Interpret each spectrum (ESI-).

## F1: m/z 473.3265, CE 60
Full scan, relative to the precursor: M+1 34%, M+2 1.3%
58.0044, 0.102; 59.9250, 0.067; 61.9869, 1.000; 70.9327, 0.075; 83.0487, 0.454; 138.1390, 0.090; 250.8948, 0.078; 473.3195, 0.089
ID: Ion formula probably C29H45O5-. A better scan would help confirm this. Some main peaks are unassigned, so the spectrum may be mixed. It comes off at 6.0 min.

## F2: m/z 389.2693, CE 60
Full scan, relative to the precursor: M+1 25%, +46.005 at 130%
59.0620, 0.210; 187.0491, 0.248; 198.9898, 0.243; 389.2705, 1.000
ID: Ion formula probably C24H37O4-. It comes off at 6.1 min.

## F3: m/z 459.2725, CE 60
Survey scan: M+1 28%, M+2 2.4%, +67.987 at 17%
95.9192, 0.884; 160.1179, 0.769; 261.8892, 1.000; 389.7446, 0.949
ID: Ion formula C25H40NaO6-; adduct and structure open. This ion alone may not settle the call. Some main peaks are unassigned, so the spectrum may be mixed. It comes off at 6.4 min.

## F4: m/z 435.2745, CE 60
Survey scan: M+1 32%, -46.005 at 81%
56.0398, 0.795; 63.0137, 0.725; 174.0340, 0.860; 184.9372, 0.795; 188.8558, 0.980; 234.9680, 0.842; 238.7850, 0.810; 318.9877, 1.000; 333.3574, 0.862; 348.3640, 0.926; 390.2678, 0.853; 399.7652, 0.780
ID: Ion formula C25H39O6-; adduct and structure open. A better scan would help confirm this. Some main peaks are unassigned, so the spectrum may be mixed. It comes off at 6.1 min.

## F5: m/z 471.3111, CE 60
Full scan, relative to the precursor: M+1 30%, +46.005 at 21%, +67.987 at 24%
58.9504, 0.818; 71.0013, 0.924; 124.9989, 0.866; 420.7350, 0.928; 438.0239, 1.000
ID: Ion formula probably C29H43O5-. Some main peaks are unassigned, so the spectrum may be mixed. It comes off at 6.7 min.

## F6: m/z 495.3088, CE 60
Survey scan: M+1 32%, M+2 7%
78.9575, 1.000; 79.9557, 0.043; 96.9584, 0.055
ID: Ion formula probably C29H44NaO5-. This ion alone may not settle the call. Some main peaks are unassigned, so the spectrum may be mixed. It comes off at 6.1 min.

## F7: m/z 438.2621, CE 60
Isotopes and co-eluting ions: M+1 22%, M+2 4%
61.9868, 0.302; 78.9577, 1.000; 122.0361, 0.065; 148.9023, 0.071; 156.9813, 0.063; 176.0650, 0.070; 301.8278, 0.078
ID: Ion formula C20H41NO7P-; adduct and structure open. It comes off at 6.5 min.

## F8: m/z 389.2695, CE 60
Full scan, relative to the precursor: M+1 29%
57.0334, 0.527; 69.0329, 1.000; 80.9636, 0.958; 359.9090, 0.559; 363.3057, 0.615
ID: Ion formula probably C24H37O4-. Some main peaks are unassigned, so the spectrum may be mixed. It comes off at 6.6 min.

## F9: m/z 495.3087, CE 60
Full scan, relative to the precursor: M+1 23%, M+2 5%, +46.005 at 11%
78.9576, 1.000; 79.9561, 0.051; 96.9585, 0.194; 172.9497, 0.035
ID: Ion formula probably C29H44NaO5-. This ion alone may not settle the call. Some main peaks are unassigned, so the spectrum may be mixed. It comes off at 6.5 min.

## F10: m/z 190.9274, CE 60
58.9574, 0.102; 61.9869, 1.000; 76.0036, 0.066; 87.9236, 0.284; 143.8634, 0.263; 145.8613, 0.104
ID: Reads as inorganic or metal-containing ion. Confidence 0.80. It comes off at 5.9 min.

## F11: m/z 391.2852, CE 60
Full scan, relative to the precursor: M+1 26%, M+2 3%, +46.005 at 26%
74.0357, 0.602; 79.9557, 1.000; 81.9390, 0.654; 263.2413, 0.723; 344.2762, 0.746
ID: Ion formula C24H39O4-; adduct and structure open. Some main peaks are unassigned, so the spectrum may be mixed. It comes off at 6.6 min.

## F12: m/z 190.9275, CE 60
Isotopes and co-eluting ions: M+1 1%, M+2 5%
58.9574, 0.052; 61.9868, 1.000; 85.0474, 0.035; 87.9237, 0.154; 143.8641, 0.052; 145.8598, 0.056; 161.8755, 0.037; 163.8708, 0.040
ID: Reads as inorganic or metal-containing ion. Confidence 0.80. It comes off at 6.4 min.

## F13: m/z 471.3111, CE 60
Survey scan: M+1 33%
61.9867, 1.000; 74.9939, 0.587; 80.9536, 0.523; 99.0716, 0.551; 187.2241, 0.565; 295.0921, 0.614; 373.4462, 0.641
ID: Ion formula probably C29H43O5-. A better scan would help confirm this. Some main peaks are unassigned, so the spectrum may be mixed. It comes off at 6.5 min.

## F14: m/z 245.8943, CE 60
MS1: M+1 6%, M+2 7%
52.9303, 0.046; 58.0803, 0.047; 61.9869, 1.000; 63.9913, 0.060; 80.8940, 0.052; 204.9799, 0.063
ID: Reads as inorganic or metal-containing ion. Confidence 0.65. It comes off at 6.2 min.

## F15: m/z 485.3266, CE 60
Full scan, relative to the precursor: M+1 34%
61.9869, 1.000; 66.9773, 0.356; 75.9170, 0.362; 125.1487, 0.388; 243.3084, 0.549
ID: Ion formula probably C30H45O5-. Some main peaks are unassigned, so the spectrum may be mixed. It comes off at 6.2 min.

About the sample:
Species: Rattus norvegicus
Instrument: Thermo Q Exactive Orbitrap
Preparation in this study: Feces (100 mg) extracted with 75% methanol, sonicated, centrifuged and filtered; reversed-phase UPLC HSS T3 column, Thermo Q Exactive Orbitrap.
Material: feces
Treatment: Rhododendron molle extract
Dose: 0.315 g/kg body weight
Time: 2 weeks
Health: CCl4-induced liver fibrosis
Dataset: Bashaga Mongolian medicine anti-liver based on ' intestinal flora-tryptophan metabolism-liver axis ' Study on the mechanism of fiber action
